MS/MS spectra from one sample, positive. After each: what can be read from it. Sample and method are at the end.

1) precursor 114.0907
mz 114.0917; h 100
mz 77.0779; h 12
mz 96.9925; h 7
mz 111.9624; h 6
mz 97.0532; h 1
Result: Composition C6H12NO+; not identified further. This scan alone may not settle the call. It comes off at 120 s.

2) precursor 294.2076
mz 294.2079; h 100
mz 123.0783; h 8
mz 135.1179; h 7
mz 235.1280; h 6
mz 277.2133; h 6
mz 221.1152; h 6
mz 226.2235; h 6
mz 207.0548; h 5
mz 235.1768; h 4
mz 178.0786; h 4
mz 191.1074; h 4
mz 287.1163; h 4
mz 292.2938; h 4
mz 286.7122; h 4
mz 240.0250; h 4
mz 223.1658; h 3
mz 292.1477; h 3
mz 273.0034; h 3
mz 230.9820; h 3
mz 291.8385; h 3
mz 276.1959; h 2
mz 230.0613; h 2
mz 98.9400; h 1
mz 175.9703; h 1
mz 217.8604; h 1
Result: Precursor loses H2O to 276.1959. Best ion formula, uncertain: C17H28NO3+. This scan alone may not settle the call. It comes off at 354 s.

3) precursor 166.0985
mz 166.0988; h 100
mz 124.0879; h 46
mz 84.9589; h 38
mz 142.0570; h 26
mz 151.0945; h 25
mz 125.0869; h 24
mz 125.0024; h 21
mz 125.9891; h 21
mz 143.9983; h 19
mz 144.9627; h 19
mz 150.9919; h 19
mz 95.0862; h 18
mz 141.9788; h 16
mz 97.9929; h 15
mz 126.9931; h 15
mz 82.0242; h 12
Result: Precursor loses C2H2O to 124.0879. Composition C8H12N3O+; not identified further. This scan alone may not settle the call. Some main peaks are unassigned, so the spectrum may be mixed. It comes off at 342 s.

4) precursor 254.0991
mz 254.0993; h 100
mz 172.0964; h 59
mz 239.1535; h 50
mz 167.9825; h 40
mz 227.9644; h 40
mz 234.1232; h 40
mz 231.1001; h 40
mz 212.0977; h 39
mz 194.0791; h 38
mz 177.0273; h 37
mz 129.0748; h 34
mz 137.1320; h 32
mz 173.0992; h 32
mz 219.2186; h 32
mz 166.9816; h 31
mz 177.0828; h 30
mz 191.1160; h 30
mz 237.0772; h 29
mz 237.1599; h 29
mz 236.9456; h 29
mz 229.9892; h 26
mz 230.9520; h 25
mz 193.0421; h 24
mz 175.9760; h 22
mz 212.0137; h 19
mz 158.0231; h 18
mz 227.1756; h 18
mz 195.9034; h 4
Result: Precursor loses C2H4O2 to 194.0791. Best ion formula, uncertain: C10H17NNaO5+. Another ion of the same compound would help confirm this. Some main peaks are unassigned, so the spectrum may be mixed. It comes off at 128 s.

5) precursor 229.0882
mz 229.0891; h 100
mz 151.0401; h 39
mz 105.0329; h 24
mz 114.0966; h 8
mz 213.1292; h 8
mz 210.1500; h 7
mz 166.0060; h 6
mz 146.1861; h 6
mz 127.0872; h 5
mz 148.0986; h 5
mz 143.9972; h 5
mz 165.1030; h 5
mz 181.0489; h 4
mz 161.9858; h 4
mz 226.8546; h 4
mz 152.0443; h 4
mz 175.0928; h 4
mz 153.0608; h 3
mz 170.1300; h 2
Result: Precursor loses C6H6 to 151.0401. Ranked ion formulas (unconfirmed): C14H13O3+, score 0.14. It comes off at 336 s.

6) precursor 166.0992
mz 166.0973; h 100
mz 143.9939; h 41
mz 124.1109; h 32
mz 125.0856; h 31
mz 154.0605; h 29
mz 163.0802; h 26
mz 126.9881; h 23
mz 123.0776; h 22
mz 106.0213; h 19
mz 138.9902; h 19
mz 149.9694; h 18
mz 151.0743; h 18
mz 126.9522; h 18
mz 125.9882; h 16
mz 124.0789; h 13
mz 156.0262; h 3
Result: Best ion formula, uncertain: C8H12N3O+. This scan alone may not settle the call. Some main peaks are unassigned, so the spectrum may be mixed. It comes off at 283 s.

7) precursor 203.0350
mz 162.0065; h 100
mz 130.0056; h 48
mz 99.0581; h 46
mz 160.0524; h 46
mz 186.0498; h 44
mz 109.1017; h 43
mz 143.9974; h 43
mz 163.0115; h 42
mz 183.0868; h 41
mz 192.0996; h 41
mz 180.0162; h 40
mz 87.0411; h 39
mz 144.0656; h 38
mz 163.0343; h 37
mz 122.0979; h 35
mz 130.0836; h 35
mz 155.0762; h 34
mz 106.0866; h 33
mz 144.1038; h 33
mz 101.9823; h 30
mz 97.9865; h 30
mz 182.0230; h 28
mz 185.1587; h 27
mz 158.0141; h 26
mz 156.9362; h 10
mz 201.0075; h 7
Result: Precursor loses CH3NO to 158.0141. It comes off at 255 s.

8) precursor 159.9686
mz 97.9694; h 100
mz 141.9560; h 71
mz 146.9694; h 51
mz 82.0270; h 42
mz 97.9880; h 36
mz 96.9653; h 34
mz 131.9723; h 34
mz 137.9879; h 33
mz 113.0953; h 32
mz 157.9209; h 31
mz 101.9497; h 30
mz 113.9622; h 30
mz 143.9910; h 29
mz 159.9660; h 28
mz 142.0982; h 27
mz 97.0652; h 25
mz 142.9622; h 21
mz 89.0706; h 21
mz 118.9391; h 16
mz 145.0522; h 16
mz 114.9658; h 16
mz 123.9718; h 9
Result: Precursor loses CH2O2 to 113.9622. It comes off at 101 s.

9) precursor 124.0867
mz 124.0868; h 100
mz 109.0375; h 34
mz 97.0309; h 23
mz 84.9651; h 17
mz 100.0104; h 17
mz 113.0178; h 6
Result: Best ion formula, uncertain: C6H10N3+. It comes off at 240 s.

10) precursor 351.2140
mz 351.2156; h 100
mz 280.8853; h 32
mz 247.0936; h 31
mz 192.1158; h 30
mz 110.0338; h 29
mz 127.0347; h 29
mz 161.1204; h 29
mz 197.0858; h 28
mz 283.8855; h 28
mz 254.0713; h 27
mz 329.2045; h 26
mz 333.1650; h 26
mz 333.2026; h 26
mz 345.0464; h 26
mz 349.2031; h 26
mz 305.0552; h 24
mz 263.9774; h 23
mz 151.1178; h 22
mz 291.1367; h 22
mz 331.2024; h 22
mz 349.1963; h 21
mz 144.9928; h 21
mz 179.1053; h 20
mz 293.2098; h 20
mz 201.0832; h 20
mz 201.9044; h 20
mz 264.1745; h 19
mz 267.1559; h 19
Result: Precursor loses H2O to 333.2026. Low-mass fragments fit 110.0338 C4H4N3O+. It comes off at 218 s.

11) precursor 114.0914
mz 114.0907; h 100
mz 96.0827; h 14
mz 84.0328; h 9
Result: Composition C6H12NO+; not identified further. This scan alone may not settle the call. It comes off at 191 s.

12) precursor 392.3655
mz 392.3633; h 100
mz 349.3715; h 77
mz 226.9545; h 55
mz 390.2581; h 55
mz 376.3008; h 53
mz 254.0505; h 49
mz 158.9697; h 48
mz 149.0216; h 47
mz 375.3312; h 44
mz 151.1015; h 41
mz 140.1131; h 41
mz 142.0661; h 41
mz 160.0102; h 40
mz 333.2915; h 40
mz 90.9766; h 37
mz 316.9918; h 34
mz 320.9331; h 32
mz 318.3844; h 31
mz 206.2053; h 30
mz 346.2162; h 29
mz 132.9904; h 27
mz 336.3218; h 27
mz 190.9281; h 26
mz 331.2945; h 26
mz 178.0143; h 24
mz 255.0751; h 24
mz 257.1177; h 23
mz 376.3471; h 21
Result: Precursor loses C3H9N to 333.2915. Low-mass fragments fit 142.0661 C10H8N+. It comes off at 589 s.

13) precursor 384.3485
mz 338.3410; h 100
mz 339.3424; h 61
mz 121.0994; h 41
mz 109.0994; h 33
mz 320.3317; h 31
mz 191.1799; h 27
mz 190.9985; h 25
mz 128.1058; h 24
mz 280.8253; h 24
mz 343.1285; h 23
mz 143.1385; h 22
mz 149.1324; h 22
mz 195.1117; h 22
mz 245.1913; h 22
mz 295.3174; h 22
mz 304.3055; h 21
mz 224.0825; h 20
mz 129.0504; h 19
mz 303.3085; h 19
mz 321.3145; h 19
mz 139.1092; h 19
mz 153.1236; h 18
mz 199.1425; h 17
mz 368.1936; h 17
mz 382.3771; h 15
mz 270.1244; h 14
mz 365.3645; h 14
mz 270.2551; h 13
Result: Precursor loses CH2O2 to 338.3410, CH2O2 + H2O to 320.3317. Main product ions: 338.3410 C22H44NO+, 320.3317 C22H42N+. Best ion formula, uncertain: C23H46NO3+. Some main peaks are unassigned, so the spectrum may be mixed. It comes off at 514 s.

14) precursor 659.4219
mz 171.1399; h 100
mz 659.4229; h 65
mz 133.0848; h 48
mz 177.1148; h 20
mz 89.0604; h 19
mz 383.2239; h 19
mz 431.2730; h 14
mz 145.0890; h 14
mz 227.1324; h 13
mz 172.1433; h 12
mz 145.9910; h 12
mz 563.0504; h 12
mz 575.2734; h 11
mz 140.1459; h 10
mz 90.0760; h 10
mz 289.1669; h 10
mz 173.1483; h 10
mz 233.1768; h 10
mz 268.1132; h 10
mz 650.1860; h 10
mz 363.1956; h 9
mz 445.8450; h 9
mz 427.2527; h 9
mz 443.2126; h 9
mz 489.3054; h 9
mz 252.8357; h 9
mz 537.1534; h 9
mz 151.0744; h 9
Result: Low-mass fragments fit 171.1399 C10H19O2+, 89.0604 C4H9O2+. Often a marker: 89.0604 (polyethylene glycol unit); isomers are possible. It comes off at 295 s.

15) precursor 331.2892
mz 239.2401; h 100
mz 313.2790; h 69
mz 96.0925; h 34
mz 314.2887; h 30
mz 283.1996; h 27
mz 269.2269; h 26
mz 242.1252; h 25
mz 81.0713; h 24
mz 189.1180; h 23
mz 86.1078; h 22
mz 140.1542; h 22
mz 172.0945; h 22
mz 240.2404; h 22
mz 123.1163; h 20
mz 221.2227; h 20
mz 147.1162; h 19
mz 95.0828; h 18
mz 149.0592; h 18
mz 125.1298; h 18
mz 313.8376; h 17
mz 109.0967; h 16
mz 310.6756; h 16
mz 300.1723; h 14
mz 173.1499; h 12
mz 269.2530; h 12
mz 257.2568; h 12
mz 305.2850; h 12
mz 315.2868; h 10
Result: Precursor loses H2O to 313.2790. Low-mass fragments fit 81.0713 C6H9+. It comes off at 444 s.

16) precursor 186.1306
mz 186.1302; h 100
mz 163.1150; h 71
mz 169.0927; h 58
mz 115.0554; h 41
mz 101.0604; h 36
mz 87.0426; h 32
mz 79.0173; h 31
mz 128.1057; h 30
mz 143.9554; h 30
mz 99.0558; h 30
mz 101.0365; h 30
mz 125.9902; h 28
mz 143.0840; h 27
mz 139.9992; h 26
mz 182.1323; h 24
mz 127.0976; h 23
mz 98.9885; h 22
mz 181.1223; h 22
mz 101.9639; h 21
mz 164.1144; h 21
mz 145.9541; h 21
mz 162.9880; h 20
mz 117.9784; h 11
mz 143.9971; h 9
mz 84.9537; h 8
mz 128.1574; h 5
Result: Low-mass fragments fit 115.0554 C9H7+. It comes off at 215 s.

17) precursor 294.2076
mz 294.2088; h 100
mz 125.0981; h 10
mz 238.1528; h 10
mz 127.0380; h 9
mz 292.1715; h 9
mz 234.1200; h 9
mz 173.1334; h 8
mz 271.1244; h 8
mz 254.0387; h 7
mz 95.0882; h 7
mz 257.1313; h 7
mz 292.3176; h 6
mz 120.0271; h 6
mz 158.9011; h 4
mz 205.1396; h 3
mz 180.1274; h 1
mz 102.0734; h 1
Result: Peaks explained: 173.1334 C13H17+, 127.0380 C6H7O3+. Best ion formula, uncertain: C17H28NO3+. It comes off at 355 s.

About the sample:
Species: Homo sapiens
Acquired on: maXis
Preparation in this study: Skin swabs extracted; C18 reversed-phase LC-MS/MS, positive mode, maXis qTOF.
Material: skin swab
Method: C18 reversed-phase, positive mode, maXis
Title: Skin of the Hadza - C18-LC-MS/MS Positive Polarity
